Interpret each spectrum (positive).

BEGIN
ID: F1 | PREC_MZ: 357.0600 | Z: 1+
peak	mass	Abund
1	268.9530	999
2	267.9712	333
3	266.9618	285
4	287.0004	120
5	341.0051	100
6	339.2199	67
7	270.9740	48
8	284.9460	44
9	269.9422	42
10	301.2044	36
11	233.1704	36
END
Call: Reads as inorganic or metal-containing ion. This scan alone may not settle the call. RT = 1182 s

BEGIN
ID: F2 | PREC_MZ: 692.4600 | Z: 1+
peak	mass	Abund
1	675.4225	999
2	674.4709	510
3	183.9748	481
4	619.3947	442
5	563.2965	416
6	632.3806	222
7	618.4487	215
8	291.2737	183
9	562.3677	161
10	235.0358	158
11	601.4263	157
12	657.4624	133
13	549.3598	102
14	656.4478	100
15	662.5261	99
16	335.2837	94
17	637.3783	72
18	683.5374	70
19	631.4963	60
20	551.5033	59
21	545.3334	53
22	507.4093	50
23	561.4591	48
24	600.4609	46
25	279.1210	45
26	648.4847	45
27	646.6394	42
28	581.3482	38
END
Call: Ion formula probably C41H62N3O6+. This scan alone may not settle the call. RT = 1188 s

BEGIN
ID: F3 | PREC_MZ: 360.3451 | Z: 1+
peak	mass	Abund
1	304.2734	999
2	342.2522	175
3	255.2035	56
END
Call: Composition C21H46NO3+; not identified further. This scan alone may not settle the call. Much of the strong signal is not assigned to this ion. RT = 1189 s

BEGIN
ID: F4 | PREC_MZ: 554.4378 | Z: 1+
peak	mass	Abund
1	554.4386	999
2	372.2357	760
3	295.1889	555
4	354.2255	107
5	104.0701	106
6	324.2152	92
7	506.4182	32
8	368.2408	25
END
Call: Ion formula probably C32H60NO6+. This scan alone may not settle the call. RT = 1197 s.
Assigned peaks: 554.4386 = C32H60NO6+ precursor; 506.4182 = C31H56NO4+ loss of CH4O2; 372.2357 = C19H34NO6+; 354.2255 = C19H32NO5+; 324.2152 = C18H30NO4+; 295.1889 = C17H27O4+; 104.0701 = C4H10NO2+

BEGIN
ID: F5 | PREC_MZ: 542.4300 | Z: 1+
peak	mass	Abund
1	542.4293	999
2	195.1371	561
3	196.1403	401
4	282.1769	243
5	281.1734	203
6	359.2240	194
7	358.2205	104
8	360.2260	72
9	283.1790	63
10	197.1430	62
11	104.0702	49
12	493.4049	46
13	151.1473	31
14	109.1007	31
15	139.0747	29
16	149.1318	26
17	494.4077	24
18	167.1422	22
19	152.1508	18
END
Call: By mass alone: 151.1473 C11H19+, 109.1007 C8H13+, 104.0702 C4H10NO2+. RT = 1198 s

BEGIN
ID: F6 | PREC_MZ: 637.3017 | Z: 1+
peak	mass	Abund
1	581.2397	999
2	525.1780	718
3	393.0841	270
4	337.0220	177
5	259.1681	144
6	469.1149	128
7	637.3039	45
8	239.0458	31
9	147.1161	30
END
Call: Tentatively CC(C)(C)c1ccc(OP2(=O)OCC3(CO2)COP(=O)(Oc2ccc(C(C)(C)C)cc2C(C)(C)C)OC3)c(C(C)(C)C)c1 (C33H50O8P2, [M+H]+). This scan alone may not settle the call. RT = 1202 s.
Assigned peaks: 637.3039 = C33H51O8P2+ precursor; 581.2397 = C29H43O8P2+ loss of C4H8; 525.1780 = C25H35O8P2+; 469.1149 = C21H27O8P2+; 393.0841 = C15H23O8P2+; 337.0220 = C11H15O8P2+; 259.1681 = C17H23O2+
Structure candidates for C33H50O8P2 [M+H]+, most likely first: CC(C)(C)c1ccc(OP2(=O)OCC3(CO2)COP(=O)(Oc2ccc(C(C)(C)C)cc2C(C)(C)C)OC3)c(C(C)(C)C)c1, p=0.60; other, p=0.40

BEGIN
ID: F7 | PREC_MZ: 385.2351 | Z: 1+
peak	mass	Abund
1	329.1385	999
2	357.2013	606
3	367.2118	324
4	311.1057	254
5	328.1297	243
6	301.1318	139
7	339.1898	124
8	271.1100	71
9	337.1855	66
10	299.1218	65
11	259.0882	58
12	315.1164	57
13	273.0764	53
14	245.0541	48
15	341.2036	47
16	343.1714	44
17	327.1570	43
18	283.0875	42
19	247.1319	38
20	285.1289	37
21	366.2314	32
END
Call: Composition C24H33O4+; not identified further. This scan alone may not settle the call. Much of the strong signal is not assigned to this ion. RT = 1205 s

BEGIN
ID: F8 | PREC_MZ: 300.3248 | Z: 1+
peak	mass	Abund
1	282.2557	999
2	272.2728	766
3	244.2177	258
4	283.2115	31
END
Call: Composition C19H42NO+; not identified further. This scan alone may not settle the call. Much of the strong signal is not assigned to this ion. RT = 1206 s

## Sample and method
Sample origin: Homo sapiens
Mass spectrometer: LTQ Orbitrap Velos
Preparation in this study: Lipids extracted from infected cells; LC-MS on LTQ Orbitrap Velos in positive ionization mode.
Dose: MOI 5
Material: cells
Treatment: mock infection
Time: 72 h post-infection
Method: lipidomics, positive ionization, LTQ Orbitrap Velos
Strain: 2B4
Project: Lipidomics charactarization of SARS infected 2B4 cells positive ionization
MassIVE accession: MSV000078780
